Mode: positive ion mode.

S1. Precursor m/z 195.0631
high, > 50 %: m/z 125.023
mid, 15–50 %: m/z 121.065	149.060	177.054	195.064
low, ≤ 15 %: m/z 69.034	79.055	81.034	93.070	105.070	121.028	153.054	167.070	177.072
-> Neutral losses: H2O to 177.054, C2H2O to 153.054. By mass alone: 125.023 C6H5O3+, 93.070 C7H9+, 81.034 C5H5O+, 79.055 C6H7+, 69.034 C4H5O+. No formula scored well. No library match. Observed at 1.1 min.

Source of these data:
Listed for the study as a whole: Botrytis cinerea, Bacillus subtilis
Instrument: Q Exactive HF
Method: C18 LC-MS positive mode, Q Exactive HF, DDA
Title: Botrytis-Bacillus - Interaction
Tags: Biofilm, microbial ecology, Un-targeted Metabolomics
